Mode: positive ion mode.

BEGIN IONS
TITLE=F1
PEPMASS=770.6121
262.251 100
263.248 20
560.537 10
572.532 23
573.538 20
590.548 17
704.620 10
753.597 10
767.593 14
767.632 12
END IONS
Likely formula C44H83NO9 ([M+H]+, ion C44H84NO9+). Likely class: Sphingolipids. tR 11.8 min.
Fragment ions: m/z 262.251 C18H32N+; m/z 560.537 C37H70NO2+; m/z 572.532 C42H68+•; m/z 573.538 C42H69+; m/z 590.548 C38H72NO3+

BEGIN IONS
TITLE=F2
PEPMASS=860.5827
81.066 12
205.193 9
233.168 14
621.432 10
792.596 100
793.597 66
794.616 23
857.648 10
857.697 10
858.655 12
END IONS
Unassigned. tR 11.8 min.

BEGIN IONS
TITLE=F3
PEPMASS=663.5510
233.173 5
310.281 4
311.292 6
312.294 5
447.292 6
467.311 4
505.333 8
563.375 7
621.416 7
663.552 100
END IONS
Best ion formula, uncertain: C41H75O6+. This scan alone may not settle the call. tR 11.9 min.

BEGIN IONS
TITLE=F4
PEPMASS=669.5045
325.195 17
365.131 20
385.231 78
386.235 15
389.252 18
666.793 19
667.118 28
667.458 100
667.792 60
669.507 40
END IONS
Best ion formula, uncertain: C42H69O6+. This scan alone may not settle the call. Some main peaks are unassigned, so the spectrum may be mixed. tR 11.9 min.

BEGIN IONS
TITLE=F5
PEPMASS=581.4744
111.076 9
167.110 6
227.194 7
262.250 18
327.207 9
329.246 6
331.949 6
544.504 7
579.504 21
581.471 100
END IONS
Best ion formula, uncertain: C33H66NaO6+. This ion alone may not settle the call. tR 12.0 min.

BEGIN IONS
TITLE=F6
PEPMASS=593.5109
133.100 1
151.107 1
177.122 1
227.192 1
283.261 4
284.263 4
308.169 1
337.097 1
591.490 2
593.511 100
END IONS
Best ion formula, uncertain: C37H69O5+. This scan alone may not settle the call. tR 12.1 min.

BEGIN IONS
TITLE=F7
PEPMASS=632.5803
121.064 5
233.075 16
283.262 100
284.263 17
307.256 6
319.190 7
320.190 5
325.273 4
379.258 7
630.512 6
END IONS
Best ion formula, uncertain: C37H78NO6+. tR 12.2 min.
Fragment ions: m/z 121.064 C8H9O+; m/z 283.262 C18H35O2+; m/z 325.273 C20H37O3+

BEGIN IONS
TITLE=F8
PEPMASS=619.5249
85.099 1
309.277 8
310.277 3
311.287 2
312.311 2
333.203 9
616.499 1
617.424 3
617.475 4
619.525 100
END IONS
Best ion formula, uncertain: C39H71O5+. This scan alone may not settle the call. tR 12.2 min.

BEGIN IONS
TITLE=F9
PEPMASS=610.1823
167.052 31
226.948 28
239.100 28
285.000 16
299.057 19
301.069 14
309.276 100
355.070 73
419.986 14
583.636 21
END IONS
Likely siloxane background ion. This scan alone may not settle the call. tR 12.2 min.

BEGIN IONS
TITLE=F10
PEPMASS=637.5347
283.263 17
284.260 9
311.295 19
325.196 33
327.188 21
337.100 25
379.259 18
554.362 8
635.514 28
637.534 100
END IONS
Unassigned. tR 12.3 min.

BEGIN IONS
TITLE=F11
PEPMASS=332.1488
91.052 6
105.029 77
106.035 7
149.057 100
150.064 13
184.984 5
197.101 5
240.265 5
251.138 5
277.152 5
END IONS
Ion formula C18H22NO5+; adduct and structure open. This scan alone may not settle the call. Some main peaks are unassigned, so the spectrum may be mixed. tR 12.3 min.

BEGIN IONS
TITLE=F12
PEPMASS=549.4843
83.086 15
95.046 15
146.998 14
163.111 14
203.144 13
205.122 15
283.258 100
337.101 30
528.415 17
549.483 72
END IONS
Best ion formula, uncertain: C33H66NaO4+. This ion alone may not settle the call. Some main peaks are unassigned, so the spectrum may be mixed. tR 12.3 min.

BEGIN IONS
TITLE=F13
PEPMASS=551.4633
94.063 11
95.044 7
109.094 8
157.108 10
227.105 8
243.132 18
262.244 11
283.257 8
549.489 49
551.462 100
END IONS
Ion formula C32H64NaO5+; adduct and structure open. This ion alone may not settle the call. tR 12.4 min.

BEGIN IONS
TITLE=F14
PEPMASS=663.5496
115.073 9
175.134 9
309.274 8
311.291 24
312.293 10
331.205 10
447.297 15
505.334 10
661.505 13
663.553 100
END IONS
Best ion formula, uncertain: C41H75O6+. This scan alone may not settle the call. tR 12.4 min.

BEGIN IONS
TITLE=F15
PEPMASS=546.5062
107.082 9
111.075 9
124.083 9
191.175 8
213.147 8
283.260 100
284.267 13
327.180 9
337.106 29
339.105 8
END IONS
Best ion formula, uncertain: C32H68NO5+. This scan alone may not settle the call. Some main peaks are unassigned, so the spectrum may be mixed. tR 12.4 min.

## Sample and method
Organism: Homo sapiens
Acquired on: maXis
Study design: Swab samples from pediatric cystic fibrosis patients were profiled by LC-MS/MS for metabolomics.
Method: maXis LC-MS/MS
Clinical group: pediatric cystic fibrosis
Data set: Pediatric CF samples
